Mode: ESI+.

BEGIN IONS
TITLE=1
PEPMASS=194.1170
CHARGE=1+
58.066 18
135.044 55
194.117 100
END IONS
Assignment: [M]+ of C11H16NO2; best candidate, uncertain: (4-carboxyphenyl)methyl-trimethylazanium, C[N+](C)(C)Cc1ccc(C(=O)O)cc1. Confidence 0.58. It comes off at 2.6 min.
Peak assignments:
  58.066 = C3H8N+
  135.044 = C8H7O2+ loss of C3H9N
  194.117 = C11H16NO2+ precursor
Chance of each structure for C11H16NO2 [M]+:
  0.58 (4-carboxyphenyl)methyl-trimethylazanium, C[N+](C)(C)Cc1ccc(C(=O)O)cc1
  0.06 (3-carboxyphenyl)methyl-trimethylazanium, C[N+](C)(C)Cc1cccc(C(=O)O)c1
  0.36 not listed

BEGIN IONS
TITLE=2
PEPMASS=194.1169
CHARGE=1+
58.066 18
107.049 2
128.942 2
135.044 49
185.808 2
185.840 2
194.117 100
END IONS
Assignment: [M]+ of C11H16NO2; best candidate, uncertain: (4-carboxyphenyl)methyl-trimethylazanium, C[N+](C)(C)Cc1ccc(C(=O)O)cc1. Confidence 0.58. It comes off at 1.6 min.
Peak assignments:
  58.066 = C3H8N+
  135.044 = C8H7O2+ loss of C3H9N
  194.117 = C11H16NO2+ precursor
Chance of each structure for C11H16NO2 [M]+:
  0.58 (4-carboxyphenyl)methyl-trimethylazanium, C[N+](C)(C)Cc1ccc(C(=O)O)cc1
  0.06 (3-carboxyphenyl)methyl-trimethylazanium, C[N+](C)(C)Cc1cccc(C(=O)O)c1
  0.36 not listed

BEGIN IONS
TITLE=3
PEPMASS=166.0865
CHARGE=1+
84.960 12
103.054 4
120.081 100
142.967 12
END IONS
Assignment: [M+H]+ of C9H11NO2, probably Phenylalanine, NC(Cc1ccccc1)C(=O)O. Confidence 0.71. It comes off at 1.4 min.
Peak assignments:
  120.081 = C8H10N+ phenylalanine immonium
Chance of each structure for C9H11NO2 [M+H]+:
  0.71 Phenylalanine, NC(Cc1ccccc1)C(=O)O
  0.29 not listed

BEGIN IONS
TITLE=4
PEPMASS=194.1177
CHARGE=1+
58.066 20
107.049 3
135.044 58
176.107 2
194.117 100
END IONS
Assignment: [M]+ of C11H16NO2; best candidate, uncertain: (4-carboxyphenyl)methyl-trimethylazanium, C[N+](C)(C)Cc1ccc(C(=O)O)cc1. Confidence 0.58. It comes off at 1.1 min.
Peak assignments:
  58.066 = C3H8N+
  107.049 = C7H7O+ loss of C4H9NO
  135.044 = C8H7O2+ loss of C3H9N
  194.117 = C11H16NO2+ precursor
Chance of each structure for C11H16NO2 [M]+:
  0.58 (4-carboxyphenyl)methyl-trimethylazanium, C[N+](C)(C)Cc1ccc(C(=O)O)cc1
  0.06 (3-carboxyphenyl)methyl-trimethylazanium, C[N+](C)(C)Cc1cccc(C(=O)O)c1
  0.36 not listed

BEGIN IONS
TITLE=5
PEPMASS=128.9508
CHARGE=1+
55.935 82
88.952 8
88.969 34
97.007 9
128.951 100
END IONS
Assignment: Reads as inorganic or metal-containing ion. Confidence 0.65. It comes off at 2.7 min.

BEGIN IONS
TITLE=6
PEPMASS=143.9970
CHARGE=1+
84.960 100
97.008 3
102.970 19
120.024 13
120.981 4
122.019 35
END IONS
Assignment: Reads as inorganic or metal-containing ion. This scan alone may not settle the call. Confidence 0.78. It comes off at 1.8 min.

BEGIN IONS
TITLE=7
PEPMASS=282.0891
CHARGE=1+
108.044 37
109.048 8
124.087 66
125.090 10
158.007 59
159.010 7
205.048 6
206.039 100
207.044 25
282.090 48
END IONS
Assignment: Fragments with one fitting formula: 124.087 C6H10N3+, 108.044 C6H6NO+. It comes off at 2.4 min.

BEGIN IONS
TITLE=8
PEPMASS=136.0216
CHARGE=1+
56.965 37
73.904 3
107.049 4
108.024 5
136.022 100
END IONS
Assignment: Tentative composition C7H6NS+. It comes off at 1.0 min.

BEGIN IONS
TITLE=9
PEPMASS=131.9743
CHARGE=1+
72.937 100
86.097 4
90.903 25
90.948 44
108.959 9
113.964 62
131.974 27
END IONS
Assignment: Reads as inorganic or metal-containing ion. Confidence 0.80. It comes off at 2.2 min.

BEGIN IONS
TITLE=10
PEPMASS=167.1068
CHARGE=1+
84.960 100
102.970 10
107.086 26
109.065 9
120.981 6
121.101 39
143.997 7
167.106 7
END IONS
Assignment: Tentative composition C10H15O2+. Much of the strong signal is not assigned to this ion. It comes off at 2.4 min.

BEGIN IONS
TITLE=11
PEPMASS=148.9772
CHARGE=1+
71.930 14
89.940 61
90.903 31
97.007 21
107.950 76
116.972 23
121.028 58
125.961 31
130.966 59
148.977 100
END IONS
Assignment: Reads as inorganic or metal-containing ion. Confidence 0.80. It comes off at 1.6 min.

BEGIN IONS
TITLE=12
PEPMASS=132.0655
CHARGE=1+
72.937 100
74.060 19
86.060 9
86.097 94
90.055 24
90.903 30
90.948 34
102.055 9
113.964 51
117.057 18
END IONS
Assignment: Tentative composition C5H10NO3+. May be an in-source fragment. Much of the strong signal is not assigned to this ion. It comes off at 1.0 min.

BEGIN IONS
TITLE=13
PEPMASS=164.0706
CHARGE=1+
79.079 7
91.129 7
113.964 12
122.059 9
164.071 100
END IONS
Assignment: Likely formula C9H9NO2 ([M+H]+, ion C9H10NO2+). It comes off at 2.4 min.

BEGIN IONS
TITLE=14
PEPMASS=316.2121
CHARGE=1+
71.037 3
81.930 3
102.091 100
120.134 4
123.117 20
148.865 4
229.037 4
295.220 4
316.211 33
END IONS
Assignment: Likely formula C16H29NO5 ([M+H]+, ion C16H30NO5+). This scan alone may not settle the call. Confidence 0.83. It comes off at 2.1 min.
Peak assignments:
  102.091 = C5H12NO+
  123.117 = C9H15+
  316.211 = C16H30NO5+ precursor

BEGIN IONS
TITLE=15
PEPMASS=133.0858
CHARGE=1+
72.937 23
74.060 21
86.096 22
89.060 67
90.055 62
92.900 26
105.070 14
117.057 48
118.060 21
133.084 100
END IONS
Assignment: Fragments with one fitting formula: 90.055 C3H8NO2+, 89.060 C4H9O2+, 74.060 C3H8NO+. It comes off at 0.9 min.

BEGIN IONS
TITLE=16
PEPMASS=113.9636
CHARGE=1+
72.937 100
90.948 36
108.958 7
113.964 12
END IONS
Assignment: Probably not a sample metabolite as such: iron adduct ion, FeC2H4NO+. Confidence 0.97. It comes off at 2.6 min.

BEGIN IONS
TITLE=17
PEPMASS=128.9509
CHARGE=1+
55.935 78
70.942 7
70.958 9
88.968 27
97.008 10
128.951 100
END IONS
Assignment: Reads as inorganic or metal-containing ion. Confidence 0.65. It comes off at 1.6 min.

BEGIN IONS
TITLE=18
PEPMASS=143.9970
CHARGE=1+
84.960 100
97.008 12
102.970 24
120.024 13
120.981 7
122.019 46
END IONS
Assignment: Reads as inorganic or metal-containing ion. This scan alone may not settle the call. Confidence 0.78. It comes off at 1.3 min.

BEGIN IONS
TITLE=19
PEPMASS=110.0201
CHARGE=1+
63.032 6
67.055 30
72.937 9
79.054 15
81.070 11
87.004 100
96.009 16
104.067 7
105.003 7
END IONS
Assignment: Unknown. It comes off at 2.4 min.

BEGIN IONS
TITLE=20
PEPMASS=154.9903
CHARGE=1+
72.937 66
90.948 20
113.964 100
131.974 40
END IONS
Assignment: Reads as inorganic or metal-containing ion. Confidence 0.80. It comes off at 2.5 min.

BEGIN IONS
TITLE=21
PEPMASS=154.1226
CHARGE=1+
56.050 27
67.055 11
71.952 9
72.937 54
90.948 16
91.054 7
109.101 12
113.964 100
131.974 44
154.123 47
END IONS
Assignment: The ion is C9H16NO+. Much of the strong signal is not assigned to this ion. It comes off at 2.7 min.

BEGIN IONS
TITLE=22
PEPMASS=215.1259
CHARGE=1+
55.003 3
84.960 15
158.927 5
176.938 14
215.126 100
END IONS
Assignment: Reads as inorganic or metal-containing ion. Confidence 0.80. It comes off at 2.0 min.

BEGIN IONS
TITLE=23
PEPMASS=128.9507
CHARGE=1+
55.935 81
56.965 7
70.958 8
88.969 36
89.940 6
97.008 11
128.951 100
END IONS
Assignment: Reads as inorganic or metal-containing ion. Confidence 0.80. It comes off at 1.1 min.

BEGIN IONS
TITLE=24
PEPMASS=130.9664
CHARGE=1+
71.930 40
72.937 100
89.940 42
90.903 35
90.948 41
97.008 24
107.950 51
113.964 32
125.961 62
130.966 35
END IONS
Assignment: Reads as inorganic or metal-containing ion. Confidence 0.80. It comes off at 2.7 min.

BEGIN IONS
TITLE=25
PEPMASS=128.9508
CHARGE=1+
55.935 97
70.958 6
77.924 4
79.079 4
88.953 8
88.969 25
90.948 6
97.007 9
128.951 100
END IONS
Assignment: Reads as inorganic or metal-containing ion. Confidence 0.80. It comes off at 2.1 min.

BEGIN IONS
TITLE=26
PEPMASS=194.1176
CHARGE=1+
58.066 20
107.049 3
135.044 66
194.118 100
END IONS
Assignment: [M]+ of C11H16NO2; best candidate, uncertain: (4-carboxyphenyl)methyl-trimethylazanium, C[N+](C)(C)Cc1ccc(C(=O)O)cc1. Confidence 0.58. It comes off at 2.1 min.
Peak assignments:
  58.066 = C3H8N+
  107.049 = C7H7O+ loss of C4H9NO
  135.044 = C8H7O2+ loss of C3H9N
  194.118 = C11H16NO2+ precursor
Chance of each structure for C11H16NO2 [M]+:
  0.58 (4-carboxyphenyl)methyl-trimethylazanium, C[N+](C)(C)Cc1ccc(C(=O)O)cc1
  0.06 (3-carboxyphenyl)methyl-trimethylazanium, C[N+](C)(C)Cc1cccc(C(=O)O)c1
  0.36 not listed

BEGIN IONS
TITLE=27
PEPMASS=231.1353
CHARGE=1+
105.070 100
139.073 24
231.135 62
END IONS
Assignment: [M+H]+ of C11H14N6; best candidate, uncertain: 2-N-[(2-methylphenyl)methyl]-1,3,5-triazine-2,4,6-triamine, Cc1ccccc1CNc1nc(N)nc(N)n1. Likely class: Benzene and substituted derivatives. Confidence 0.51. It comes off at 2.7 min.
Chance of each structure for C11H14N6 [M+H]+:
  0.51 2-N-[(2-methylphenyl)methyl]-1,3,5-triazine-2,4,6-triamine, Cc1ccccc1CNc1nc(N)nc(N)n1
  0.04 2-N-[(4-methylphenyl)methyl]-1,3,5-triazine-2,4,6-triamine, Cc1ccc(CNc2nc(N)nc(N)n2)cc1
  0.45 not listed

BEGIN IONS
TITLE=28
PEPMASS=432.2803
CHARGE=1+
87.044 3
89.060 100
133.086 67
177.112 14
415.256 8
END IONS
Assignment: [M+NH4]+ of C18H38O10, probably Nonaethylene glycol, OCCOCCOCCOCCOCCOCCOCCOCCOCCO. Likely class: Organooxygen compounds. Confidence 0.88. It comes off at 2.6 min.
Peak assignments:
  89.060 = C4H9O2+ from *CCOCCO
  133.086 = C6H13O3+ from *CCOCCOCCO
  177.112 = C8H17O4+ from *CCOCCOCCOCCO
Chance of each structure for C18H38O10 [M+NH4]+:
  0.88 Nonaethylene glycol, OCCOCCOCCOCCOCCOCCOCCOCCOCCO
  0.12 not listed

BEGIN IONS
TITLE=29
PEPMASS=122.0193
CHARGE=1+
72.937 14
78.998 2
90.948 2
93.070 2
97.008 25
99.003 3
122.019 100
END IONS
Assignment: Reads as inorganic or metal-containing ion. This scan alone may not settle the call. Confidence 0.78. It comes off at 1.1 min.

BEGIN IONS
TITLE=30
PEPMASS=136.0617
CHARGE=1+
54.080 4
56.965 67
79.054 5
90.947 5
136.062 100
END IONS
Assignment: Tentative composition C5H6N5+. It comes off at 0.9 min.

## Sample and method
Source: Mus musculus
Acquired on: Q Exactive
Preparation in this study: Plasma extracted with 80% methanol, lyophilized, resuspended in 50% methanol; 5 µL injected on C18 reverse-phase UHPLC, Q Exactive, positive mode, data-dependent MS/MS.
Study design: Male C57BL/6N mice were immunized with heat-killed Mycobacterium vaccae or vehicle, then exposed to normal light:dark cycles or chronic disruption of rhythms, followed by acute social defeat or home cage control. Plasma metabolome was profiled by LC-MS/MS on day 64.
Sample metadata: setting: normal light:dark cycle; latitude and longitude as deposited: 40.10 N, 107.25 W; social defeat: no (home cage control); strain: C57BL/6N; treatment: vehicle (borate-buffered saline); material: blood plasma; method: C18 reverse phase, positive mode, Q Exactive; time: day 64
Data set: ONR Primary - plasma
Keywords: GNPS, sleep, metabolomics
